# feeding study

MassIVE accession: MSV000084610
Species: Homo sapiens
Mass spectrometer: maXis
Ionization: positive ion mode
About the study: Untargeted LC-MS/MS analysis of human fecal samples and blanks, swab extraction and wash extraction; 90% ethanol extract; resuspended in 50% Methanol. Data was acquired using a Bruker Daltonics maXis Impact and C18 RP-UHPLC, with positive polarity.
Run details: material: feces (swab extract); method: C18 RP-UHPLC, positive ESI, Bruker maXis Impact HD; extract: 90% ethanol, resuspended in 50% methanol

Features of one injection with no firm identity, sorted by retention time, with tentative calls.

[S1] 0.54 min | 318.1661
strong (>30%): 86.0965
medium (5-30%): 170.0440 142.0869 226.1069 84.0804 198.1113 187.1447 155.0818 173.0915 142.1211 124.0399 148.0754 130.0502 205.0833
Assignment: Likely formula C13H23N3O6 ([M+H]+, ion C13H24N3O6+). A better scan would help confirm this.

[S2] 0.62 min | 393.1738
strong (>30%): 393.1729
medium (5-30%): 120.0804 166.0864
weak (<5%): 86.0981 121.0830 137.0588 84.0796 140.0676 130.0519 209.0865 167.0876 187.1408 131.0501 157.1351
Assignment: Low-mass fragments fit 84.0796 C5H10N+. Ranked ion formulas (unconfirmed): C18H25N4O6+ 0.09.

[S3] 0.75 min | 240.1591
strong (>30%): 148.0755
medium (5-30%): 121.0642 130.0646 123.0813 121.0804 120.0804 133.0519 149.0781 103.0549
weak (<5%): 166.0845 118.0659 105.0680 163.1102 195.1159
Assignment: Tentatively Salbutamol, CC(C)(C)NCC(O)c1ccc(O)c(CO)c1 (C13H21NO3, [M+H]+). Some main peaks are unassigned, so the spectrum may be mixed.

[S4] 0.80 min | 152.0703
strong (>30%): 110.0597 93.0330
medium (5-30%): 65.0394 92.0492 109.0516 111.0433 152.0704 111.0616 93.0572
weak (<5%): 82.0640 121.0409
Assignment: Mass differences fit C2H2O to 110.0597, C2H4O2 to 92.0492. [M+H]+ of C8H9NO2, probably Acetaminophen, CC(=O)Nc1ccc(O)cc1.
Ranked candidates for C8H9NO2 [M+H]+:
  Acetaminophen, CC(=O)Nc1ccc(O)cc1: 90%
  not listed: 10%

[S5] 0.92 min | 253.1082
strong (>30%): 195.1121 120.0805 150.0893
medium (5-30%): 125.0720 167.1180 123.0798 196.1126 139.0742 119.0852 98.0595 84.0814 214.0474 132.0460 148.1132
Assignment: Low-mass fragments fit 125.0720 C6H9N2O+, 84.0814 C5H10N+.

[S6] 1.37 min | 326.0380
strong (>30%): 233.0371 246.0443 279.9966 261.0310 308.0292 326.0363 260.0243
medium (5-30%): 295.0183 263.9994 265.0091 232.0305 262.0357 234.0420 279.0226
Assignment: Mass differences fit H2O to 308.0292, C2H6O to 279.9966. Fragment formulas: 308.0292 C11H10N5O2S2+, 279.9966 C9H6N5O2S2+, 263.9994 C9H6N5OS2+. [M+H]+ of C11H11N5O3S2, probably Urothion, CSc1c(C(O)CO)sc2nc3nc(N)[nH]c(=O)c3nc12.
Ranked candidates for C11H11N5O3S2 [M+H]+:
  Urothion, CSc1c(C(O)CO)sc2nc3nc(N)[nH]c(=O)c3nc12: 77%
  not listed: 23%

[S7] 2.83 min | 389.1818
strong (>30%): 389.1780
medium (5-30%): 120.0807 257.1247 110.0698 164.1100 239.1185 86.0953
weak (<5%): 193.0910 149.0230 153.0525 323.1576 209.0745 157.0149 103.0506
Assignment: Likely formula C19H24N4O5 ([M+H]+, ion C19H25N4O5+). A better scan would help confirm this.

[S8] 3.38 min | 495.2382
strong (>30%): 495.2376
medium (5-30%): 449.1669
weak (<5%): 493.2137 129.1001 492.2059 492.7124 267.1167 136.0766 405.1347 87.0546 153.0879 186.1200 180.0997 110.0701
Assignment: Low-mass fragments fit 87.0546 C3H7N2O+.

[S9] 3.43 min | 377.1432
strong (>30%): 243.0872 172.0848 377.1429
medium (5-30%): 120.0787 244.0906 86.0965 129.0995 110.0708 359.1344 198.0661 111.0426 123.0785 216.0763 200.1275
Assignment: [M+H]+ of C17H20N4O6, probably Riboflavin, Cc1cc2nc3c(=O)[nH]c(=O)nc-3n(CC(O)C(O)C(O)CO)c2cc1C. Likely class: Pteridines and derivatives.
Ranked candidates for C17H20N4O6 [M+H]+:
  Riboflavin, Cc1cc2nc3c(=O)[nH]c(=O)nc-3n(CC(O)C(O)C(O)CO)c2cc1C: 87%
  not listed: 13%

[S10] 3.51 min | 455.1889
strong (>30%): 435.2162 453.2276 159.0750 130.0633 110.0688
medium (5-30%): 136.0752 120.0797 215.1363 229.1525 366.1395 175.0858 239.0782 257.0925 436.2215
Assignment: Unknown.

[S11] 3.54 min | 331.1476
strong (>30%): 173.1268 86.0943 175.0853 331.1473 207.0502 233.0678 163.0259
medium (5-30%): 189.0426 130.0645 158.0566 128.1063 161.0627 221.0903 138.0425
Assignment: Low-mass fragments fit 86.0943 C5H12N+. Possible markers: 86.0943 (leucine or isoleucine immonium).

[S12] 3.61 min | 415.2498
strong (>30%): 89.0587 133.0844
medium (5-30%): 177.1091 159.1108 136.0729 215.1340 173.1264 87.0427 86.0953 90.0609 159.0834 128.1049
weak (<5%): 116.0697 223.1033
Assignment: [M+H]+ of C18H38O10, probably Nonaethylene glycol, OCCOCCOCCOCCOCCOCCOCCOCCOCCO. Likely class: Organooxygen compounds. A better scan would help confirm this.
Ranked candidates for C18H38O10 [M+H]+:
  Nonaethylene glycol, OCCOCCOCCOCCOCCOCCOCCOCCOCCO: 90%
  not listed: 10%

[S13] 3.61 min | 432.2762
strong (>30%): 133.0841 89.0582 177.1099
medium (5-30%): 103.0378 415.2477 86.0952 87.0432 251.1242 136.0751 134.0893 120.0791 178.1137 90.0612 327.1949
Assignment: Mass differences fit NH3 to 415.2477. Fragment formulas: 133.0841 C6H13O3+, 89.0582 C4H9O2+. [M+NH4]+ of C18H38O10, probably Nonaethylene glycol, OCCOCCOCCOCCOCCOCCOCCOCCOCCO. Likely class: Organooxygen compounds.
Ranked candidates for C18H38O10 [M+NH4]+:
  Nonaethylene glycol, OCCOCCOCCOCCOCCOCCOCCOCCOCCO: 83%
  not listed: 17%

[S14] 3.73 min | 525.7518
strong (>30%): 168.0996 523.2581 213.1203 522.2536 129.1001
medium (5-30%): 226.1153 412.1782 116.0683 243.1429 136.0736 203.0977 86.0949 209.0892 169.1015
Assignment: Low-mass fragments fit 116.0683 C5H10NO2+, 86.0949 C5H12N+. Possible markers: 86.0949 (leucine or isoleucine immonium).

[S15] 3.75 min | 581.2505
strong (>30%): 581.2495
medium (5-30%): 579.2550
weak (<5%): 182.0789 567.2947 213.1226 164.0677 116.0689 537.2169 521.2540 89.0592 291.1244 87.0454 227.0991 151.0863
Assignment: Low-mass fragments fit 116.0689 C5H10NO2+, 89.0592 C4H9O2+.

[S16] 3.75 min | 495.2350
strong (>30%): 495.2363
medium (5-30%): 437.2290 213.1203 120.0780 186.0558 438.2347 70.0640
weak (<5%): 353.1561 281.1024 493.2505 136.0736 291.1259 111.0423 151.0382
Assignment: Low-mass fragments fit 70.0640 C4H8N+. Possible markers: 70.0640 (proline immonium).

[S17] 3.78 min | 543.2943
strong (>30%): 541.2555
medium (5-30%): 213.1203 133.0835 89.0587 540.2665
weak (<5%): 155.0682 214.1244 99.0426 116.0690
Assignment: Ion formula C24H47O13+; adduct and structure open. A better scan would help confirm this. Some main peaks are unassigned, so the spectrum may be mixed.

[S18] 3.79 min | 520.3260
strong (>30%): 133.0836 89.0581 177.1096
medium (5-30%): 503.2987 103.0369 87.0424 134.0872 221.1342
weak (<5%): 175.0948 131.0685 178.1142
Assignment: Mass differences fit NH3 to 503.2987. [M+NH4]+ of C22H46O12, probably undecaethylene glycol, OCCOCCOCCOCCOCCOCCOCCOCCOCCOCCOCCO. A better scan would help confirm this.
Ranked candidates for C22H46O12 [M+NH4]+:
  undecaethylene glycol, OCCOCCOCCOCCOCCOCCOCCOCCOCCOCCOCCO: 72%
  not listed: 28%

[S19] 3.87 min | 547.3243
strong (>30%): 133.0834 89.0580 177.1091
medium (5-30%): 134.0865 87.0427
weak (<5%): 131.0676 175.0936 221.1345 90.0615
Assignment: Ion formula C24H51O13+; adduct and structure open. A better scan would help confirm this. Some main peaks are unassigned, so the spectrum may be mixed.

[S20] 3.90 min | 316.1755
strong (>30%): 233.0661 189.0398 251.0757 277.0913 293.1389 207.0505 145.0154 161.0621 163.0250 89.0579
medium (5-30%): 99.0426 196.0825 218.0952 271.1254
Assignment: Low-mass fragments fit 89.0579 C4H9O2+. Possible markers: 89.0579 (polyethylene glycol unit).

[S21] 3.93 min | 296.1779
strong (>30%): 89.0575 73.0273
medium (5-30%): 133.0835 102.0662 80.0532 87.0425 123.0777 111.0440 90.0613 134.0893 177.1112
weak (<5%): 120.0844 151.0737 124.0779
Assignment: Low-mass fragments fit 89.0575 C4H9O2+, 87.0425 C4H7O2+, 73.0273 C3H5O2+. Possible markers: 89.0575 (polyethylene glycol unit).

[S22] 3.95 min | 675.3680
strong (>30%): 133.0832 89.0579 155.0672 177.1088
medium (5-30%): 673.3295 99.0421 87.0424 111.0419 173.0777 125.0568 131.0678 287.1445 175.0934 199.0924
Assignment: Low-mass fragments fit 89.0579 C4H9O2+, 87.0424 C4H7O2+. Possible markers: 89.0579 (polyethylene glycol unit).

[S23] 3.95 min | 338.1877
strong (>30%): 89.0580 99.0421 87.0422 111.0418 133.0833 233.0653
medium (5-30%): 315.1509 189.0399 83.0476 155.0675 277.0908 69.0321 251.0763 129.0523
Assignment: Low-mass fragments fit 89.0580 C4H9O2+, 87.0422 C4H7O2+. Possible markers: 89.0580 (polyethylene glycol unit).

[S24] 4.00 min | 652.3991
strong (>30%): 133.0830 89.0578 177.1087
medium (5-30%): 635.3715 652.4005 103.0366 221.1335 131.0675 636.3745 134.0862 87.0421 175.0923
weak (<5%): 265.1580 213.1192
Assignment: Mass differences fit NH3 to 635.3715. Low-mass fragments fit 89.0578 C4H9O2+, 87.0421 C4H7O2+. Possible markers: 89.0578 (polyethylene glycol unit).

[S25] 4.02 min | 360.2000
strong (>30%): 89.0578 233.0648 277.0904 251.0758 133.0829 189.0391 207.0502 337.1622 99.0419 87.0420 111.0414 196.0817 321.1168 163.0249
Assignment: Low-mass fragments fit 89.0578 C4H9O2+, 87.0420 C4H7O2+. Possible markers: 89.0578 (polyethylene glycol unit).

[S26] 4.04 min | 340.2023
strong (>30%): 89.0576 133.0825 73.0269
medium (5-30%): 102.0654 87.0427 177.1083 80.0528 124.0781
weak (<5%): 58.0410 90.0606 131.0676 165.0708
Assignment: Low-mass fragments fit 89.0576 C4H9O2+, 87.0427 C4H7O2+, 73.0269 C3H5O2+. Possible markers: 89.0576 (polyethylene glycol unit).

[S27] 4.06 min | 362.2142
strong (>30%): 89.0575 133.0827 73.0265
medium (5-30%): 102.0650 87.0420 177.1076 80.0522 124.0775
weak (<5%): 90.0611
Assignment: Low-mass fragments fit 89.0575 C4H9O2+, 87.0420 C4H7O2+, 73.0265 C3H5O2+. Possible markers: 89.0575 (polyethylene glycol unit).

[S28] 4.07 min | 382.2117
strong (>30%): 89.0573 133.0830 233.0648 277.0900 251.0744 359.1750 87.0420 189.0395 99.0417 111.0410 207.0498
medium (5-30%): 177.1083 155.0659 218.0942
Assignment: Tentative composition C20H29N3NaO3+. Another ion of the same compound would help confirm this.

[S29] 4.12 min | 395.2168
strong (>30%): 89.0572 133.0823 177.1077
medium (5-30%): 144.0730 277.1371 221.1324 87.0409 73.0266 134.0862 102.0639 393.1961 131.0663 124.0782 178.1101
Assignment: Low-mass fragments fit 102.0639 C3H8N3O+, 73.0266 C3H5O2+.
